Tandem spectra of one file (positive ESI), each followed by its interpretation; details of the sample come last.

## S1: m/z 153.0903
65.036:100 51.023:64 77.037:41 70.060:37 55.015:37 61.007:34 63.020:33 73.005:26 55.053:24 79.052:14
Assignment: C9H13O2+; most likely C9H12O2 as [M+H]+. No structure assigned. Much of the strong signal is not assigned to this ion. Observed at 1.2 min.

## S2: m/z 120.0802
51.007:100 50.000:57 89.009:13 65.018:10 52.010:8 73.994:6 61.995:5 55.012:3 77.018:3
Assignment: Ion formula C8H10N+; adduct and structure open. This scan alone may not settle the call. Much of the strong signal is not assigned to this ion. Observed at 1.3 min.

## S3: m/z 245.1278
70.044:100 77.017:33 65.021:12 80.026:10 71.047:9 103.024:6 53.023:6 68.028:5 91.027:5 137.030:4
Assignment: Tentative composition C14H17N2O2+. This scan alone may not settle the call. Much of the strong signal is not assigned to this ion. Observed at 1.3 min.

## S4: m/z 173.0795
51.023:100[C4H3+] 77.038:93[C6H5+] 65.038:61[C5H5+] 115.053:32 91.054:29[C7H7+] 89.037:28[C7H5+] 63.022:28[C5H3+] 128.051:21 52.030:21 142.062:20
Assignment: C8H13O4+; most likely C8H12O4 as [M+H]+. No structure assigned. This scan alone may not settle the call. Observed at 1.3 min.
Candidates for C8H12O4 [M+H]+, with the chance of each: 1,4-Cyclohexanedicarboxylic acid, O=C(O)C1CCC(C(=O)O)CC1, p=0.19 | O=C1CC2C(CC(O)C2CO)O1, p=0.04 | none of these, p=0.77

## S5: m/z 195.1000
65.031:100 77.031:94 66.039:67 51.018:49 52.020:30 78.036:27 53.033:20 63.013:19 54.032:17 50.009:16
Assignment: Ion formula C11H15O3+; adduct and structure open. This scan alone may not settle the call. Much of the strong signal is not assigned to this ion. Observed at 1.3 min.

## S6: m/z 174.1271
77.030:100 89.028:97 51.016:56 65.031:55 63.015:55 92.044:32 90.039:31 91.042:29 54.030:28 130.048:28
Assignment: Tentative composition C12H16N+. Much of the strong signal is not assigned to this ion. Observed at 1.3 min.

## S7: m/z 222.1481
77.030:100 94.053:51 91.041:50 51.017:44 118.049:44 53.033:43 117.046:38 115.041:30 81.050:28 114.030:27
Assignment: Ion formula C13H20NO2+; adduct and structure open. This scan alone may not settle the call. Much of the strong signal is not assigned to this ion. Observed at 1.3 min.

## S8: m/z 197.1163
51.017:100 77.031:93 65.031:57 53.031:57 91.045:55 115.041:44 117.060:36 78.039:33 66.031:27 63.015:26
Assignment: Ion formula C11H17O3+; adduct and structure open. This scan alone may not settle the call. Much of the strong signal is not assigned to this ion. Observed at 1.4 min.

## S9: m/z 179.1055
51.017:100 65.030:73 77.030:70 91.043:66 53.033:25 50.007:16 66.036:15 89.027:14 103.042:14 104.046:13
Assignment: Tentative composition C11H15O2+. This scan alone may not settle the call. Much of the strong signal is not assigned to this ion. Observed at 1.4 min.

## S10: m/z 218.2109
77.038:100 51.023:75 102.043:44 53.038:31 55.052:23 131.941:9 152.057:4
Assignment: Tentative composition C12H28NO2+. This scan alone may not settle the call. Observed at 1.4 min.

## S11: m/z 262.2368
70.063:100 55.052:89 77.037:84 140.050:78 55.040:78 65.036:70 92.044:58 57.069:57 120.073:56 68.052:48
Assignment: Ion formula C14H32NO3+; adduct and structure open. This scan alone may not settle the call. Observed at 1.4 min.

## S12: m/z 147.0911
51.023:100[C4H3+] 77.038:46[C6H5+ phenyl] 63.022:20[C5H3+] 78.038:19 53.039:12[C4H5+] 104.051:10[C7H6N+] 52.029:8 55.035:8 91.040:7 65.025:7
Assignment: [M+H]+ of C9H10N2, probably Dimethylbenzimidazole, Cc1cc2nc[nH]c2cc1C. Observed at 1.4 min.
Candidates for C9H10N2 [M+H]+, with the chance of each: Dimethylbenzimidazole, Cc1cc2nc[nH]c2cc1C, p=0.71 | none of these, p=0.29

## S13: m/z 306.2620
70.065:100[C4H8N+] 57.070:32[C4H9+] 128.060:31 119.062:28 55.053:27[C4H7+] 82.065:19[C5H8N+] 56.048:19[C3H6N+] 79.050:18 55.042:17 134.098:16
Assignment: Tentative composition C16H36NO4+. Observed at 1.4 min.

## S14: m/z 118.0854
65.037:100[C5H5+] 51.022:90[C4H3+] 58.064:79[C3H8N+] 50.015:75 56.049:34[C3H6N+] 62.014:32 86.013:25 61.007:23 59.064:19 53.937:15
Assignment: Tentative composition C5H12NO2+. Observed at 1.5 min.

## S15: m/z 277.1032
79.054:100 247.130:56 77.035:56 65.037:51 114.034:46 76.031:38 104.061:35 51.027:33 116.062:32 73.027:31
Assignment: Low-mass fragments fit 73.027 C3H5O2+. No confident formula. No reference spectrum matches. Observed at 1.5 min.

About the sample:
Source: Antarctic bacteria
MS platform: Agilent QTOF
Run details: medium: CGA; treatment: sodium nitroprusside (SNP)
Data set: Genomic and metabolomic analysis of Antarctic bacteria revealed culture and elicitation conditions for the production of antimicrobial compounds
MassIVE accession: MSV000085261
